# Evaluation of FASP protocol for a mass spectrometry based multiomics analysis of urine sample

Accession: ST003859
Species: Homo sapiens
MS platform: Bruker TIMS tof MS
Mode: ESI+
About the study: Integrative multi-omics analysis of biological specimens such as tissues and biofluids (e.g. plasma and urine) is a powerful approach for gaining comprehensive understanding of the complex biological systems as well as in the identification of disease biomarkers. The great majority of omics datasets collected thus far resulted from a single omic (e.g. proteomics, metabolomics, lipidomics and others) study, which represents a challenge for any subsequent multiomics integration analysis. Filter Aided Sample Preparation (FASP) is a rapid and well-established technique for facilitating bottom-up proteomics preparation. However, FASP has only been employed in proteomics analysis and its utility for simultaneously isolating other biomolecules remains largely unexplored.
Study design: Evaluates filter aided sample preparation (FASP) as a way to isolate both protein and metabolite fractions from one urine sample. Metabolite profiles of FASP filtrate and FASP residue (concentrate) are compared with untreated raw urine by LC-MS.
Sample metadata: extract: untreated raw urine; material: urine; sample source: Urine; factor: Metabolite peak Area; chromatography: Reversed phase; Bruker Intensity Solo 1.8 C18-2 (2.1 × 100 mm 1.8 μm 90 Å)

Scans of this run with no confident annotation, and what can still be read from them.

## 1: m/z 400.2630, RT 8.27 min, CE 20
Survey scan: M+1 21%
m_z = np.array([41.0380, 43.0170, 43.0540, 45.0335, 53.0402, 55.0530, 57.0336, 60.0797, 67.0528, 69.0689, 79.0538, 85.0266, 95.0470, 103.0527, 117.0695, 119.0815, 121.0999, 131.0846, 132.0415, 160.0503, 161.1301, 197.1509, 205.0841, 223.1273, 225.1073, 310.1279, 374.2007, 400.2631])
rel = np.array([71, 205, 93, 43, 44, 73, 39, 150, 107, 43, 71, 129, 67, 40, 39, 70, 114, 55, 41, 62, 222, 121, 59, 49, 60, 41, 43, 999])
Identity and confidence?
Best ion formula, uncertain: C21H38NO6+. This scan alone may not settle the call. (p = 0.71).
Annotated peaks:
- 41.0380: C3H5+
- 43.0170: C2H3O+
- 43.0540: C3H7+
- 45.0335: C2H5O+
- 53.0402: C4H5+
- 55.0530: C4H7+
- 57.0336: C3H5O+
- 60.0797: C3H10N+
- 67.0528: C5H7+
- 69.0689: C5H9+
- 79.0538: C6H7+
- 85.0266: C4H5O2+
- 95.0470: C6H7O+
- 103.0527: C8H7+
- 117.0695: C9H9+
- 121.0999: C9H13+
- 131.0846: C10H11+
- 161.1301: C12H17+
- 197.1509: C12H21O2+
- 205.0841: C12H13O3+ (loss of C9H25NO3)
- 400.2631: C21H38NO6+ (precursor)

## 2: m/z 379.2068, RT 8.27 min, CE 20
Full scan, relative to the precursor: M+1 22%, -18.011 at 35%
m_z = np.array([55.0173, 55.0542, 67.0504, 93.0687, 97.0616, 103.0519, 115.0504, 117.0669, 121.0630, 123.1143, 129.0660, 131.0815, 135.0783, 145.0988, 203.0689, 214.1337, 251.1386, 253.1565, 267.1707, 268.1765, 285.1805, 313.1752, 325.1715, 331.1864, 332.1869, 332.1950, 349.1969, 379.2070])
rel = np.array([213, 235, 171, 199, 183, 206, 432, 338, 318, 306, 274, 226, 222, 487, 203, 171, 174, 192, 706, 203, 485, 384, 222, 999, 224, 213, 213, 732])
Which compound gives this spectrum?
Best ion formula, uncertain: C21H31O6+. This scan alone may not settle the call. (p = 0.83).
Ranked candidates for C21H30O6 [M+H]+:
- 6-beta-Hydroxycortisol, CC12CCC(=O)C=C1C(O)CC1C2C(O)CC2(C)C1CCC2(O)C(=O)CO (0.17)
- 18-hydroxycortisol, CC12CCC(=O)C=C1CCC1C2C(O)CC2(CO)C1CCC2(O)C(=O)CO (0.03)
- none of these (0.80)
Annotated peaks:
- 55.0173: C3H3O+
- 55.0542: C4H7+
- 93.0687: C7H9+
- 103.0519: C8H7+
- 121.0630: C8H9O+
- 135.0783: C9H11O+
- 145.0988: C11H13+
- 203.0689: C12H11O3+ (loss of C9H20O3)
- 253.1565: C18H21O+ (loss of C3H10O5)
- 267.1707: C19H23O+ (loss of C2H8O5)
- 285.1805: C19H25O2+ (loss of C2H6O4)
- 313.1752: C20H25O3+ (loss of CH6O3)
- 331.1864: C20H27O4+ (loss of CH4O2)
- 349.1969: C20H29O5+ (loss of CH2O)
- 379.2070: C21H31O6+ (precursor)

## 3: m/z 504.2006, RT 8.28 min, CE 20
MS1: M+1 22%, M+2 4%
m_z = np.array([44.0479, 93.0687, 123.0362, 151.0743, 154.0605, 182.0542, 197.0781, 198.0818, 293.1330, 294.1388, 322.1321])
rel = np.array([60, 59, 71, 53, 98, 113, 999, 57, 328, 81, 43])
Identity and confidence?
Ion C22H34NO12+, likely [M+NH4]+ of C22H30O12; structure open. This scan alone may not settle the call. (p = 0.92).
Annotated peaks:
- 93.0687: C7H9+
- 151.0743: C9H11O2+
- 197.0781: C10H13O4+

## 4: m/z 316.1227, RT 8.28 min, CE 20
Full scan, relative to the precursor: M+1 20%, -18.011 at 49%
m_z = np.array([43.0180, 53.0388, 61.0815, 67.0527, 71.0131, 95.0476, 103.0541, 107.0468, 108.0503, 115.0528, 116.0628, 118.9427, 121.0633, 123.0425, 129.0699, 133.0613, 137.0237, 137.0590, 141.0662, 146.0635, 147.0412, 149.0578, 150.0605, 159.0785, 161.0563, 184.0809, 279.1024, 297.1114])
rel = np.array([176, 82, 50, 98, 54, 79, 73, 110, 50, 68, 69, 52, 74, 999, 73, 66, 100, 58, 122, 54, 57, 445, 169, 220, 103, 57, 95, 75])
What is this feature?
Fragments with one fitting formula: 71.0131 C3H3O2+, 43.0180 C2H3O+.

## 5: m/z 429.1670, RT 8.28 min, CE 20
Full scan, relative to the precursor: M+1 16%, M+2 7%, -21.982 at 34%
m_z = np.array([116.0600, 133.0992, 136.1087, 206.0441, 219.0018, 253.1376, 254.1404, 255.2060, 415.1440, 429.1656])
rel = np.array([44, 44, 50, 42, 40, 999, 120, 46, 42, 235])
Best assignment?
The ion is C18H30NaO10+. This scan alone may not settle the call. (p = 0.96).
Annotated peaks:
- 253.1376: C12H22NaO4+ (loss of C6H8O6)

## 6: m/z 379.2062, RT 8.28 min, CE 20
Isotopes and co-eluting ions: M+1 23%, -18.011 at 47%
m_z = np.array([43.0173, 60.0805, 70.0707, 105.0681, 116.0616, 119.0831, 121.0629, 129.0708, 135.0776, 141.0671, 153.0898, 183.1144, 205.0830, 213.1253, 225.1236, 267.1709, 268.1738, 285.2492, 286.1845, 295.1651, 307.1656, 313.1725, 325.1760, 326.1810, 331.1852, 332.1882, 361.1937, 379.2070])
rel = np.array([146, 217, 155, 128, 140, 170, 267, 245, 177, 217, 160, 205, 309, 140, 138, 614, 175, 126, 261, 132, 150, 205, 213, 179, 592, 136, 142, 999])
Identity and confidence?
Best ion formula, uncertain: C21H31O6+. This scan alone may not settle the call. (p = 0.80).
Ranked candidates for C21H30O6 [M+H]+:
- 18-hydroxycortisol, CC12CCC(=O)C=C1CCC1C2C(O)CC2(CO)C1CCC2(O)C(=O)CO (0.13)
- CC12CCC(=O)C=C1CCC1C2C(O)CC23COC(O)(CO)C2(O)CCC13 (0.09)
- CC12CCC(=O)C=C1CCC1C2C(O)CC2(C)C1CCC2(O)C(=O)C(O)O (0.05)
- none of these (0.73)
Annotated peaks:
- 43.0173: C2H3O+
- 105.0681: C8H9+
- 119.0831: C9H11+
- 121.0629: C8H9O+
- 129.0708: C10H9+
- 153.0898: C9H13O2+
- 183.1144: C14H15+ (loss of C7H16O6)
- 205.0830: C12H13O3+ (loss of C9H18O3)
- 213.1253: C15H17O+ (loss of C6H14O5)
- 267.1709: C19H23O+ (loss of C2H8O5)
- 295.1651: C20H23O2+ (loss of CH8O4)
- 307.1656: C21H23O2+ (loss of H8O4)
- 325.1760: C21H25O3+ (loss of 3 H2O)
- 331.1852: C20H27O4+ (loss of CH4O2)
- 379.2070: C21H31O6+ (precursor)

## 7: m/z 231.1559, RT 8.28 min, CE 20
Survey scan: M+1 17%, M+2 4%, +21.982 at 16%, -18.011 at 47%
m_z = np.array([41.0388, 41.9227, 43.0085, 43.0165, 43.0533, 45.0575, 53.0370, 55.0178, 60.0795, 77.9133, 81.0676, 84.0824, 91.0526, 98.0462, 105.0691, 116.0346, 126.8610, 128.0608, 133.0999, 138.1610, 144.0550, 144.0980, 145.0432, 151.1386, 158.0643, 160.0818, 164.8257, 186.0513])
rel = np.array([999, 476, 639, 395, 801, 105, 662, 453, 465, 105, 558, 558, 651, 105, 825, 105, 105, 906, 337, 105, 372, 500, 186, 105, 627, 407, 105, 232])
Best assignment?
Fragments with one fitting formula: 60.0795 C3H10N+, 43.0533 C3H7+, 43.0165 C2H3O+.

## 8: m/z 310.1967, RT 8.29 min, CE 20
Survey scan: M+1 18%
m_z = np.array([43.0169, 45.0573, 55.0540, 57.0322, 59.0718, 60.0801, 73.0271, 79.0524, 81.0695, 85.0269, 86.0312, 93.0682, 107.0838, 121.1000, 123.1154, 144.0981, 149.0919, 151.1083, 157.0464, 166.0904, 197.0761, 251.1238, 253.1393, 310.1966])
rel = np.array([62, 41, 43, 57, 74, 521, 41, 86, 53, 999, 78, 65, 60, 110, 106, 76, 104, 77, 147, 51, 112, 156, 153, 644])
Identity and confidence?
Tentatively the lipid CAR 10:3 (C17H27NO4, [M+H]+). (p = 0.54).
Annotated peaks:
- 43.0169: C2H3O+
- 55.0540: C4H7+
- 57.0322: C3H5O+
- 60.0801: C3H10N+
- 73.0271: C3H5O2+
- 79.0524: C6H7+
- 81.0695: C6H9+
- 85.0269: C4H5O2+
- 93.0682: C7H9+
- 107.0838: C8H11+
- 121.1000: C9H13+ (loss of C8H15NO4)
- 123.1154: C9H15+ (loss of C8H13NO4)
- 251.1238: C14H19O4+ (loss of C3H9N)
- 253.1393: C14H21O4+ (loss of C3H7N)
- 310.1966: C17H28NO4+ (precursor)

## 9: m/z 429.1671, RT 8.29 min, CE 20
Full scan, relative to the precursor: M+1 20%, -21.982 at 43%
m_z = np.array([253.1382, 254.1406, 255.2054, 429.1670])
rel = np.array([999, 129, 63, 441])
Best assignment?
The ion is C18H30NaO10+. This scan alone may not settle the call. (p = 0.96).
Annotated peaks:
- 253.1382: C12H22NaO4+ (loss of C6H8O6)
- 429.1670: C18H30NaO10+ (precursor)

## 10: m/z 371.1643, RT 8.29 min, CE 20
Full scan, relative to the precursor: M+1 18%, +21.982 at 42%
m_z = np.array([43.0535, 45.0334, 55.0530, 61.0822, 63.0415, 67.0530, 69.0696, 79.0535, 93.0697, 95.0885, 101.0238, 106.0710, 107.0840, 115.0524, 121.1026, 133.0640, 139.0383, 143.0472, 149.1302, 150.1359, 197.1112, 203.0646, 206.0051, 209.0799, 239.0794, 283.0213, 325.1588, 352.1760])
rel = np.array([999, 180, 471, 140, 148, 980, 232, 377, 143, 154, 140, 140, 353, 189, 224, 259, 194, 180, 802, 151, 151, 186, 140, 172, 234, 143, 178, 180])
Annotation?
Best ion formula, uncertain: C18H27O8+. This scan alone may not settle the call. (p = 0.80).
Annotated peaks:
- 43.0535: C3H7+
- 45.0334: C2H5O+
- 55.0530: C4H7+
- 67.0530: C5H7+
- 69.0696: C5H9+
- 79.0535: C6H7+
- 93.0697: C7H9+
- 101.0238: C4H5O3+
- 107.0840: C8H11+
- 115.0524: C9H7+
- 133.0640: C9H9O+
- 139.0383: C7H7O3+
- 143.0472: C10H7O+
- 149.1302: C11H17+
- 209.0799: C11H13O4+ (loss of C7H14O4)

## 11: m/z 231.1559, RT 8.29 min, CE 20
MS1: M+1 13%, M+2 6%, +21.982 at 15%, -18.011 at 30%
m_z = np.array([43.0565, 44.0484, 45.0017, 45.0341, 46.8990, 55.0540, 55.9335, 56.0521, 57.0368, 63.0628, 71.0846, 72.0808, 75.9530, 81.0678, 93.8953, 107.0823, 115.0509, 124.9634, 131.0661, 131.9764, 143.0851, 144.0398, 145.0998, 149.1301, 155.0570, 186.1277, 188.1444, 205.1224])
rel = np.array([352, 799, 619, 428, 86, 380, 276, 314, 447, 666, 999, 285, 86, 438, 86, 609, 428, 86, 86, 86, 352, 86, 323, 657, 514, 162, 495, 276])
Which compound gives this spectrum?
Best ion formula, uncertain: C12H23O4+. This scan alone may not settle the call. Some main peaks are unassigned, so the spectrum may be mixed.

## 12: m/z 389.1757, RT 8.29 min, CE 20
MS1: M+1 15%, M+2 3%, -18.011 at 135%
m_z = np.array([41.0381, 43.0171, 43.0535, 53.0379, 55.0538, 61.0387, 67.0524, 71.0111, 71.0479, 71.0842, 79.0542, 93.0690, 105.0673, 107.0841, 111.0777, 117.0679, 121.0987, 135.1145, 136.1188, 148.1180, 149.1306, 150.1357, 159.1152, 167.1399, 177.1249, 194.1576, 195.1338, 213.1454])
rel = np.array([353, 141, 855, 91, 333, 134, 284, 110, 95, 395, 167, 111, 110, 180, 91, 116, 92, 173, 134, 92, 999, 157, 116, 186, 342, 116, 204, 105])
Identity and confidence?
Best ion formula, uncertain: C18H29O9+. This ion alone may not settle the call. (p = 0.74).
Annotated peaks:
- 41.0381: C3H5+
- 43.0171: C2H3O+
- 43.0535: C3H7+
- 53.0379: C4H5+
- 55.0538: C4H7+
- 67.0524: C5H7+
- 71.0111: C3H3O2+
- 71.0479: C4H7O+
- 71.0842: C5H11+
- 79.0542: C6H7+
- 93.0690: C7H9+
- 107.0841: C8H11+
- 117.0679: C9H9+
- 121.0987: C9H13+
- 135.1145: C10H15+
- 149.1306: C11H17+
- 159.1152: C12H15+
- 177.1249: C12H17O+
- 213.1454: C12H21O3+ (loss of C6H8O6)

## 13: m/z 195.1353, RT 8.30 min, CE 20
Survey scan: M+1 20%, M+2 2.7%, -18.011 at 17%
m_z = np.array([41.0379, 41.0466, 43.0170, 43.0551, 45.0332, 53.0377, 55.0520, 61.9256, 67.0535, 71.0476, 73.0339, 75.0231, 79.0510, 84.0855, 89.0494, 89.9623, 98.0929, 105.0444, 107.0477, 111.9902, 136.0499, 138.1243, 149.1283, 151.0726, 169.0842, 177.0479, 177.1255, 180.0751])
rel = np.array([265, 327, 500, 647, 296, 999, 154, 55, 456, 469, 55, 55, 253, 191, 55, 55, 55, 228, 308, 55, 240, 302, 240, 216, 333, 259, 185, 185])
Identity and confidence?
Best ion formula, uncertain: C12H19O2+. (p = 0.69).
Annotated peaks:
- 41.0379: C3H5+ (loss of C9H14O2)
- 43.0170: C2H3O+ (loss of C10H16O)
- 43.0551: C3H7+ (loss of C9H12O2)
- 45.0332: C2H5O+ (loss of C10H14O)
- 53.0377: C4H5+ (loss of C8H14O2)
- 67.0535: C5H7+ (loss of C7H12O2)
- 71.0476: C4H7O+ (loss of C8H12O)
- 107.0477: C7H7O+ (loss of C5H12O)
- 177.1255: C12H17O+ (loss of H2O)

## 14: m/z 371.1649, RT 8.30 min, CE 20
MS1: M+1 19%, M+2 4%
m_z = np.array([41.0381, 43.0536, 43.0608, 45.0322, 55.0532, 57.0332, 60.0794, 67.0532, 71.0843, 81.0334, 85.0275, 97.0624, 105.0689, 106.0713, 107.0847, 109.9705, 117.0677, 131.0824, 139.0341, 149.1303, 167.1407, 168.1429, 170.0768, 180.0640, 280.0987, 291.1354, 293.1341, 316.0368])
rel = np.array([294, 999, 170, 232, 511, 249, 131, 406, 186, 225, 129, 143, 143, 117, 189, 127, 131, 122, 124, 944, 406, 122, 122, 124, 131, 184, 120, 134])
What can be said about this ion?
Best ion formula, uncertain: C18H27O8+. This scan alone may not settle the call. (p = 0.80).
Annotated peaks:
- 41.0381: C3H5+
- 43.0536: C3H7+
- 45.0322: C2H5O+
- 55.0532: C4H7+
- 57.0332: C3H5O+
- 67.0532: C5H7+
- 71.0843: C5H11+
- 81.0334: C5H5O+
- 85.0275: C4H5O2+
- 97.0624: C6H9O+
- 105.0689: C8H9+
- 107.0847: C8H11+
- 117.0677: C9H9+
- 149.1303: C11H17+
- 167.1407: C11H19O+
- 293.1341: C16H21O5+ (loss of C2H6O3)

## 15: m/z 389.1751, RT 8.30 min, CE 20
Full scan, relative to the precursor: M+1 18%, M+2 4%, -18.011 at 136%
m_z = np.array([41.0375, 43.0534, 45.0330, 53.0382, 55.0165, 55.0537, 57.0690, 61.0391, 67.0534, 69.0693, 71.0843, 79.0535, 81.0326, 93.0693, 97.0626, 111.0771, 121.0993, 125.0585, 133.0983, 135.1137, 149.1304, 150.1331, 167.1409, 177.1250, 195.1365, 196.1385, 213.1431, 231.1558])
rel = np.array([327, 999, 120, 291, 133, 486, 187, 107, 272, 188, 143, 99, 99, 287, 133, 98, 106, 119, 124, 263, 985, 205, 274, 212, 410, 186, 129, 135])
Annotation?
Best ion formula, uncertain: C18H29O9+. This ion alone may not settle the call. (p = 0.74).
Annotated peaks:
- 41.0375: C3H5+
- 43.0534: C3H7+
- 45.0330: C2H5O+
- 53.0382: C4H5+
- 55.0165: C3H3O+
- 55.0537: C4H7+
- 57.0690: C4H9+
- 67.0534: C5H7+
- 69.0693: C5H9+
- 71.0843: C5H11+
- 79.0535: C6H7+
- 81.0326: C5H5O+
- 93.0693: C7H9+
- 97.0626: C6H9O+
- 121.0993: C9H13+
- 125.0585: C7H9O2+
- 149.1304: C11H17+
- 167.1409: C11H19O+
- 177.1250: C12H17O+
- 195.1365: C12H19O2+ (loss of C6H10O7)
- 231.1558: C12H23O4+ (loss of C6H6O5)

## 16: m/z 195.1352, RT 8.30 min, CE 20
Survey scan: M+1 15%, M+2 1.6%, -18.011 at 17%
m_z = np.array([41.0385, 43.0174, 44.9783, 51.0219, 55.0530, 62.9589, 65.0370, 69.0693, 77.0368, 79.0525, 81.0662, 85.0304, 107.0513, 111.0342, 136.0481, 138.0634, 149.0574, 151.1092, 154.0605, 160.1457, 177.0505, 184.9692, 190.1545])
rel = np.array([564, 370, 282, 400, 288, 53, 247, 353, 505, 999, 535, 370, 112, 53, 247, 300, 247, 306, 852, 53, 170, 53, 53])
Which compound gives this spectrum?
The ion is C12H19O2+. This scan alone may not settle the call. (p = 0.97).
Annotated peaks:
- 41.0385: C3H5+ (loss of C9H14O2)
- 43.0174: C2H3O+ (loss of C10H16O)
- 51.0219: C4H3+ (loss of C8H16O2)
- 55.0530: C4H7+ (loss of C8H12O2)
- 65.0370: C5H5+ (loss of C7H14O2)
- 69.0693: C5H9+ (loss of C7H10O2)
- 77.0368: C6H5+ (loss of C6H14O2)
- 79.0525: C6H7+ (loss of C6H12O2)
- 151.1092: C10H15O+ (loss of C2H4O)

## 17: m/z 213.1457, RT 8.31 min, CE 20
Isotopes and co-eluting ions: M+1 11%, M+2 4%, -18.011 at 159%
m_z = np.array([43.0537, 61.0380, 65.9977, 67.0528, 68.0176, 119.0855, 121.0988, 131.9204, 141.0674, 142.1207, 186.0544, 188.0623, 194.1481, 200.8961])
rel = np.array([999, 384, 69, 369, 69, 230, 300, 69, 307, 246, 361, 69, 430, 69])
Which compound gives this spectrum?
The ion is C12H21O3+. This scan alone may not settle the call. (p = 0.95).
Ranked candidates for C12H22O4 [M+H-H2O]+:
- 2-[5-(3-hydroxypentan-2-yl)oxolan-2-yl]propanoic acid, CCC(O)C(C)C1CCC(C(C)C(=O)O)O1 (0.13)
- none of these (0.87)
Annotated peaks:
- 43.0537: C3H7+ (loss of C9H14O3)
- 67.0528: C5H7+ (loss of C7H14O3)
- 119.0855: C9H11+ (loss of C3H10O3)
- 121.0988: C9H13+ (loss of C3H8O3)

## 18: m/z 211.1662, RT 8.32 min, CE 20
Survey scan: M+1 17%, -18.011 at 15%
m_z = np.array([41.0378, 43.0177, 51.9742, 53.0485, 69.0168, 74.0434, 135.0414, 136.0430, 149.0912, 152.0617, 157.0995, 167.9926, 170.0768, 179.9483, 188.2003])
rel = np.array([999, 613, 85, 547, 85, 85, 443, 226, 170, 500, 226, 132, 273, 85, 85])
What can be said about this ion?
Best ion formula, uncertain: C13H23O2+. This scan alone may not settle the call. Some main peaks are unassigned, so the spectrum may be mixed.

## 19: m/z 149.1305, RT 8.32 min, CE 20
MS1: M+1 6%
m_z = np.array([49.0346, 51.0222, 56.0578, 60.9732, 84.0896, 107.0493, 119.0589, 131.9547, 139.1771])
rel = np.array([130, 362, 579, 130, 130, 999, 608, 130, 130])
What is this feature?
Best ion formula, uncertain: C11H17+. This scan alone may not settle the call. Some main peaks are unassigned, so the spectrum may be mixed.
